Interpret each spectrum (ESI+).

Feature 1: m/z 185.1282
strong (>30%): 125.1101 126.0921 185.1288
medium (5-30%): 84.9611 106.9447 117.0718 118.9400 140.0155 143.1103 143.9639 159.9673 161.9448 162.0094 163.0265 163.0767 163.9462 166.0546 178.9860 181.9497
Ion formula probably C9H17N2O2+. tR 42 s.

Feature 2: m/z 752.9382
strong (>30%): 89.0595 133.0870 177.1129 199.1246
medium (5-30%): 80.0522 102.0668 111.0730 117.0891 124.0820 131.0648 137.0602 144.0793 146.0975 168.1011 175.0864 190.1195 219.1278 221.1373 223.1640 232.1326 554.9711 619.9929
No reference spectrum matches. No formula scored well. Low-mass fragments fit 146.0975 C10H12N+, 89.0595 C4H9O2+. tR 252 s.

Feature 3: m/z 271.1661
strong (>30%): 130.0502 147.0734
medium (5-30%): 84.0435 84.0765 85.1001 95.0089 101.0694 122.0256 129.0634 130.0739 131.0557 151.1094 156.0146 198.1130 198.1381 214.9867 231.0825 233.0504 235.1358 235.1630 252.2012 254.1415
Likely formula C13H22N2O4 ([M+H]+, ion C13H23N2O4+). (p = 0.90). tR 192 s.
Peak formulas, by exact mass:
198.1130 = C10H16NO3+ loss of C3H7NO
130.0502 = C5H8NO3+ loss of C8H15NO
85.1001 = C6H13+ loss of C7H10N2O4
84.0435 = C4H6NO+ loss of C9H17NO3

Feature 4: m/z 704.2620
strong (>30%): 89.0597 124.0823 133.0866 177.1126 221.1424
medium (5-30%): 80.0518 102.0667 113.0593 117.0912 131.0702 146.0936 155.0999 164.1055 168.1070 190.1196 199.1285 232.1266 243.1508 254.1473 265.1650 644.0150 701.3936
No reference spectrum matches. Candidate ion formulas, none certain: C36H42F3NO8P+ (score 0.84, explains 91%). The first would be C36H41F3NO8P as [M+H]+. Assuming C36H42F3NO8P+: fragment formulas: 199.1285 C12H17F2+, 131.0702 C6H11O3+, 117.0912 C6H13O2+, 113.0593 C6H9O2+, 80.0518 C2H7FNO+. tR 265 s.

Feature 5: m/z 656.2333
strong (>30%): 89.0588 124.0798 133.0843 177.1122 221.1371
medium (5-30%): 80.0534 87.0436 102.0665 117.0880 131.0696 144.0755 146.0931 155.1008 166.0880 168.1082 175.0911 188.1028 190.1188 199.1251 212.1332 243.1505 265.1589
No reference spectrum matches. No formula scored well. Low-mass fragments fit 144.0755 C5H10N3O2+, 89.0588 C4H9O2+, 87.0436 C4H7O2+. tR 263 s.

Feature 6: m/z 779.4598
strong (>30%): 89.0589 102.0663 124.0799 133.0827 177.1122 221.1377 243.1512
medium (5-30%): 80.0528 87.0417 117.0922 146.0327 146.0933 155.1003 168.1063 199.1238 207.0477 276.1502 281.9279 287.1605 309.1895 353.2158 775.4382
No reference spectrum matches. No formula scored well. Low-mass fragments fit 117.0922 C6H13O2+, 89.0589 C4H9O2+. tR 262 s.

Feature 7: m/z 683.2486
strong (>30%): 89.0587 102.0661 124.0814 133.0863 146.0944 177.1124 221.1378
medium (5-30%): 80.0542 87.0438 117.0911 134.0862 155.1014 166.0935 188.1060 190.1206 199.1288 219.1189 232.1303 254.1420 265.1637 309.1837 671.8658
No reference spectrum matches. No formula scored well. Low-mass fragments fit 89.0587 C4H9O2+, 87.0438 C4H7O2+. tR 264 s.

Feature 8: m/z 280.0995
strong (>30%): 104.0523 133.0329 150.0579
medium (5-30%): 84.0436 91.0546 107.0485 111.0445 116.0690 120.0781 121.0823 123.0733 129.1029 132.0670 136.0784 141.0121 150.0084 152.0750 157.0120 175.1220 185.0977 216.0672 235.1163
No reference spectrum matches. No formula scored well. Low-mass fragments fit 91.0546 C7H7+. tR 36 s.

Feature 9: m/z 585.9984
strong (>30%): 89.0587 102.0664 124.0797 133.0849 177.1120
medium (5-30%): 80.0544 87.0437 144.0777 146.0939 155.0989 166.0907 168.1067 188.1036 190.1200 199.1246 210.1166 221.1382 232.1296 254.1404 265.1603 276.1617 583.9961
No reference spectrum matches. No formula scored well. Low-mass fragments fit 89.0587 C4H9O2+, 87.0437 C4H7O2+. tR 257 s.

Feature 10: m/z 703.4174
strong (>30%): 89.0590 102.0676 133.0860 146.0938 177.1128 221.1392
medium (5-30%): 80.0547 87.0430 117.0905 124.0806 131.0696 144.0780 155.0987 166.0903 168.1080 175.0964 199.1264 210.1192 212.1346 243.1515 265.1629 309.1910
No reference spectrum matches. No formula scored well. Low-mass fragments fit 89.0590 C4H9O2+, 87.0430 C4H7O2+. tR 258 s.

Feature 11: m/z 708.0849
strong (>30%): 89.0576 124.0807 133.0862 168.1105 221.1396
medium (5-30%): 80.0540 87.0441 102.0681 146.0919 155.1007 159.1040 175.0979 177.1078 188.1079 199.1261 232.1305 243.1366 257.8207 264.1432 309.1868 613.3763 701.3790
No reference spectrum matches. No formula scored well. Low-mass fragments fit 87.0441 C4H7O2+. tR 265 s.

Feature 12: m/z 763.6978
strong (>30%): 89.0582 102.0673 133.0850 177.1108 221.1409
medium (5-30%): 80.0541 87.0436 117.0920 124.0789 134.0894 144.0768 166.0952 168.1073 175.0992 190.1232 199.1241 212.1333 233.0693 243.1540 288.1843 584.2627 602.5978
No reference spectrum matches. No formula scored well. Low-mass fragments fit 117.0920 C6H13O2+, 87.0436 C4H7O2+. tR 253 s.

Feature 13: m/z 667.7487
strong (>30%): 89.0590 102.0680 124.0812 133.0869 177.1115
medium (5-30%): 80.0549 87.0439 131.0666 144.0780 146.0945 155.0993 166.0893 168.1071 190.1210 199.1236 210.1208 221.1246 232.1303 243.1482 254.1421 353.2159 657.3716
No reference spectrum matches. No formula scored well. Low-mass fragments fit 89.0590 C4H9O2+, 87.0439 C4H7O2+. tR 264 s.

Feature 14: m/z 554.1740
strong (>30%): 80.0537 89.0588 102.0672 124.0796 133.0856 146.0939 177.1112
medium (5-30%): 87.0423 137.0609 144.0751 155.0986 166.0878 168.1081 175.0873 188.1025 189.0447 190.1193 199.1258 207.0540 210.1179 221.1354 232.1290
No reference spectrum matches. No formula scored well. Low-mass fragments fit 137.0609 C8H9O2+, 89.0588 C4H9O2+. tR 261 s.

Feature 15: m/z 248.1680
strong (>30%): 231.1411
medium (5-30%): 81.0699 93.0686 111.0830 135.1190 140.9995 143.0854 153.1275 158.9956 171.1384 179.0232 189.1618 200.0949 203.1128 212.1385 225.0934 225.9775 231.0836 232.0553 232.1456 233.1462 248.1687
Ion formula probably C12H26NO2S+. (p = 0.54). tR 228 s.
Peak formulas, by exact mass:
248.1687 = C12H26NO2S+ precursor
231.1411 = C12H23O2S+ loss of NH3
171.1384 = C10H19O2+ loss of C2H7NS
153.1275 = C10H17O+ loss of C2H9NOS
81.0699 = C6H9+ loss of C6H17NO2S

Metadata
Organism: Homo sapiens
Mass spectrometer: impact
This injection: material: feces; extract: ethanol-water (9:1); time: day 2; method: C18 reverse phase, ESI positive, Maxis Impact HD; clinical group: healthy
Dataset: Malawi Legume Study
Accession: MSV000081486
